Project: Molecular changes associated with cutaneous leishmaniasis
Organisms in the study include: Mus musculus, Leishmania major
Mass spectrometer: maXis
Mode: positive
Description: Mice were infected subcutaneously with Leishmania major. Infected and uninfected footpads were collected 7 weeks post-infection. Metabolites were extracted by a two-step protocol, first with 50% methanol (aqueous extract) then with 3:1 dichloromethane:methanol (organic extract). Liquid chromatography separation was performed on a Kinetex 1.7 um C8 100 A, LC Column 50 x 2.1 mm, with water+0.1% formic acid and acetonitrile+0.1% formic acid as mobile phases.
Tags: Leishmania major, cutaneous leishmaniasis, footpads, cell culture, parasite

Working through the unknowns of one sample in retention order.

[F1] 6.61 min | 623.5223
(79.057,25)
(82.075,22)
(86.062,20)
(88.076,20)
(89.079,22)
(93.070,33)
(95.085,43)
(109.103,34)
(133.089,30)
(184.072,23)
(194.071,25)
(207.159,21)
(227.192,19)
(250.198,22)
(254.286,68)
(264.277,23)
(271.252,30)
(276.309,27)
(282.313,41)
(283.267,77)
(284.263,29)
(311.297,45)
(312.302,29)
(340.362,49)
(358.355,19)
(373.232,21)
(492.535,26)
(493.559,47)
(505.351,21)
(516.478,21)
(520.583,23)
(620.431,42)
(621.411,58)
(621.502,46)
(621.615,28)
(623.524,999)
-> Tentative composition C36H72NaO6+. This ion alone may not settle the call.

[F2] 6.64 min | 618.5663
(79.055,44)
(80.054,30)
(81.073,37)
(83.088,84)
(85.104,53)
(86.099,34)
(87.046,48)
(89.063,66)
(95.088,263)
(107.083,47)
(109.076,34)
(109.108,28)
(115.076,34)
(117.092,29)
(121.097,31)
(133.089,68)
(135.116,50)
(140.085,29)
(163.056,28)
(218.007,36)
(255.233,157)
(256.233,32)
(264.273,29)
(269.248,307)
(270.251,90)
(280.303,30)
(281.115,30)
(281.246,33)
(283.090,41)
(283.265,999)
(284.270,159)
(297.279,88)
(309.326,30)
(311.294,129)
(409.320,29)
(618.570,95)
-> Likely formula C36H72O6 ([M+NH4]+, ion C36H76NO6+). A better scan would help confirm this. (p = 0.73).
Annotated peaks: m/z 79.055 C6H7+; m/z 135.116 C10H15+; m/z 255.233 C16H31O2+; m/z 269.248 C17H33O2+; m/z 283.265 C18H35O2+; m/z 297.279 C19H37O2+; m/z 311.294 C20H39O2+; m/z 618.570 C36H76NO6+ (precursor)
Ranked candidates for C36H72O6 [M+NH4]+: 2-[2-[2-(2-dodecoxyethoxy)ethoxy]ethoxy]ethyl hexadecanoate, CCCCCCCCCCCCCCCC(=O)OCCOCCOCCOCCOCCCCCCCCCCCC: 0.19; CCCCCCCCCCCCCCCCCCCCCCCCCCCC(=O)OCCOCCOCCOCCO (in silico): 0.07; other: 0.74

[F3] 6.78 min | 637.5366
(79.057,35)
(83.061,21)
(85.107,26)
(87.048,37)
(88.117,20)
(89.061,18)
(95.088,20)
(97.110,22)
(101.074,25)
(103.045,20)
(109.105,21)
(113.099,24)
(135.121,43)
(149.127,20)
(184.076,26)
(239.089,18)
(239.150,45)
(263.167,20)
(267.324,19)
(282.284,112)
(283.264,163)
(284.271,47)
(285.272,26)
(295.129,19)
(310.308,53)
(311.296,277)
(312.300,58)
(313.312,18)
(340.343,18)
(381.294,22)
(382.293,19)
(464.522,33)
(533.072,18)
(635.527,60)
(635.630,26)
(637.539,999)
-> No confident formula. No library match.

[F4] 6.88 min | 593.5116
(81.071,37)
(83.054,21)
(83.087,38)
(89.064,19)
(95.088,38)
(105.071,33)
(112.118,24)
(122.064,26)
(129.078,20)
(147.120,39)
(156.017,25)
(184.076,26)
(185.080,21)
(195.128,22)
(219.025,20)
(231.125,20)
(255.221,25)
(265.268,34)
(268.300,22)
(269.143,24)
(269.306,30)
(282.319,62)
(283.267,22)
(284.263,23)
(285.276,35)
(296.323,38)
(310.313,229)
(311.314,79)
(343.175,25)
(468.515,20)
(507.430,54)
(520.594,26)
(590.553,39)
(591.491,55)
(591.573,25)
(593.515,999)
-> No confident formula. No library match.

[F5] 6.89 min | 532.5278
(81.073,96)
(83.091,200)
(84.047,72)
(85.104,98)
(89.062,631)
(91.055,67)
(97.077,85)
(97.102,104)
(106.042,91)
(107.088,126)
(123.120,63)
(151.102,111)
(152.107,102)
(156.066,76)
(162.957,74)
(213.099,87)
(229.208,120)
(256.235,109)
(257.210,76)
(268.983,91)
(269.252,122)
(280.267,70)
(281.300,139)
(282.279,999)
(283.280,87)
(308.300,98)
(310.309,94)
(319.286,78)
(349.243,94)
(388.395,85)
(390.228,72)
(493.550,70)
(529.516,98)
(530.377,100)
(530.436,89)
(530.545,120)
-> No confident formula. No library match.

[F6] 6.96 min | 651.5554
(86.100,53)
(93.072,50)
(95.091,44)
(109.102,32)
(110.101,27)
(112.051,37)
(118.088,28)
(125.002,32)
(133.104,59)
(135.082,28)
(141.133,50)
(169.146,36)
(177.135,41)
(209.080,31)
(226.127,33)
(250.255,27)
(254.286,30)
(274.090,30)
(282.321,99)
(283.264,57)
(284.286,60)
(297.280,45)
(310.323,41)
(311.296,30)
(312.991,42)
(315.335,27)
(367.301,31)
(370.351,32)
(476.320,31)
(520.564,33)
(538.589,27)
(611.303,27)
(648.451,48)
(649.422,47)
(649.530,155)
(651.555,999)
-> No confident formula. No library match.

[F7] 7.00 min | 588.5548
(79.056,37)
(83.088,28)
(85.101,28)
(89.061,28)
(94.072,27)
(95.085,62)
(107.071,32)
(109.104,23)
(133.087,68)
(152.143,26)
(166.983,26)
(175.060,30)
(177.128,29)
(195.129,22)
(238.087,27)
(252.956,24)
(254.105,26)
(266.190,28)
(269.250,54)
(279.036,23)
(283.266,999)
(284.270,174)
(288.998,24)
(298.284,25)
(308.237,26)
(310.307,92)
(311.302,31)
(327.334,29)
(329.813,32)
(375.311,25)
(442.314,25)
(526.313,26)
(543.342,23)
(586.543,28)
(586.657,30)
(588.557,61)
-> Ranked ion formulas (unconfirmed): C35H74NO5+ 0.60. Top candidate: [M+NH4]+ of C35H70O5. Under C35H74NO5+: fragments: 283.266 C18H35O2+, 269.250 C17H33O2+, 95.085 C7H11+. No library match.

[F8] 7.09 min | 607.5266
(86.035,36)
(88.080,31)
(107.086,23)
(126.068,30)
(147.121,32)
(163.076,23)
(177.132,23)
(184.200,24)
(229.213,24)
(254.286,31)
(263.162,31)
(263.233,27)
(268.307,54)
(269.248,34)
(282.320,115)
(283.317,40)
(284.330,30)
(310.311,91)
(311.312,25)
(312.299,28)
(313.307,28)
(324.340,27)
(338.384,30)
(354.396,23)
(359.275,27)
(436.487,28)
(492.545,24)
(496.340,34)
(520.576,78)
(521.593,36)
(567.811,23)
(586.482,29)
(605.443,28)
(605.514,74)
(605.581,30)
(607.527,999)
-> No confident formula. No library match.

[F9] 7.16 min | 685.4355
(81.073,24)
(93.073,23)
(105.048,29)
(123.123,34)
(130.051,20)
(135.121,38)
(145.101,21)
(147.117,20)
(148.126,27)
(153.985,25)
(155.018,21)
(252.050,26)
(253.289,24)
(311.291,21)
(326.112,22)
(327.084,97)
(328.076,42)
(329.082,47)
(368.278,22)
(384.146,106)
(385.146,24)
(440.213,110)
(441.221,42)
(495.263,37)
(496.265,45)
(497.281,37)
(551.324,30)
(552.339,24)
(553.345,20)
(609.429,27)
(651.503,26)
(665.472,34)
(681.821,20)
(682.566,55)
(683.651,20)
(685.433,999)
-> Ion formula C42H63NaO4P+; adduct and structure open. This ion alone may not settle the call.

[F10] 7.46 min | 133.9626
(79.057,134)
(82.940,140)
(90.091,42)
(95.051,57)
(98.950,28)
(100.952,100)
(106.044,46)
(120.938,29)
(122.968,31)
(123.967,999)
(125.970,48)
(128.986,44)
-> Reads as inorganic or metal-containing ion. (p = 0.80)

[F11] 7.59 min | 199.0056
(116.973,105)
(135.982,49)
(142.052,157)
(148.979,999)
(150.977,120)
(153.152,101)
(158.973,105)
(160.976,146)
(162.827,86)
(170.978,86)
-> Reads as inorganic or metal-containing ion. (p = 0.80)

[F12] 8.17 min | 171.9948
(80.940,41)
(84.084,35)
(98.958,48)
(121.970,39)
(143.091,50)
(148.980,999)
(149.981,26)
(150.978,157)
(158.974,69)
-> Reads as inorganic or metal-containing ion. (p = 0.80)

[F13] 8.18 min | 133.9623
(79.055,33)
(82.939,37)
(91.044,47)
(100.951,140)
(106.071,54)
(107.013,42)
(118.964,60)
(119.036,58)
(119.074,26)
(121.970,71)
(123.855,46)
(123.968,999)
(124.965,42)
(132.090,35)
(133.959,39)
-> Reads as inorganic or metal-containing ion. (p = 0.80)

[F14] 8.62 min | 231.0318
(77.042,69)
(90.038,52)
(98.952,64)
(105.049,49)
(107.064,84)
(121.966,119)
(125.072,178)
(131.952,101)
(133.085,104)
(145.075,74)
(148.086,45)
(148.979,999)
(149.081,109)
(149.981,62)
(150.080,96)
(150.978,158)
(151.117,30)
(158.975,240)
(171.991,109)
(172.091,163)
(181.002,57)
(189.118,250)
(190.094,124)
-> Probably not a sample metabolite as such: iron adduct ion, FeC6H13N3O3+. A better scan would help confirm this. (p = 0.69)

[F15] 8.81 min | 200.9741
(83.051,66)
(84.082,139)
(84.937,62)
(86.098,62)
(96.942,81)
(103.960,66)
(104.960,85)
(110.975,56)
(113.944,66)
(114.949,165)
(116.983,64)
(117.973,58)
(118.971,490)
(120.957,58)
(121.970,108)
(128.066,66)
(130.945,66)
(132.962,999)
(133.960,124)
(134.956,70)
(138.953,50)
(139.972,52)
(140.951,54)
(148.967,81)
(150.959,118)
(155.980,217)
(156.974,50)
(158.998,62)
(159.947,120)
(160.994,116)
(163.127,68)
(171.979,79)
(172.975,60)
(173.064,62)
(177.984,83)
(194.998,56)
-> Reads as inorganic or metal-containing ion. A better scan would help confirm this. (p = 0.76)

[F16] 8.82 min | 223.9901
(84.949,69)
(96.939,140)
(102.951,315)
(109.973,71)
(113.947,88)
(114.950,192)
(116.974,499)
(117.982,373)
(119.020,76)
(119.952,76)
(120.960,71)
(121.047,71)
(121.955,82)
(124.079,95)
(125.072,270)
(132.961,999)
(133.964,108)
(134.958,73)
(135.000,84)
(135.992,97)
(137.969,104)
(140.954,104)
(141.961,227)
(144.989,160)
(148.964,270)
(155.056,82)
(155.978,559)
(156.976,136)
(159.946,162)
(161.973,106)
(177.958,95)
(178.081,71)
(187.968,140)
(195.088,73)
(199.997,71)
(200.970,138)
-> Mass differences fit 2 H2O to 187.968. No confident formula. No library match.
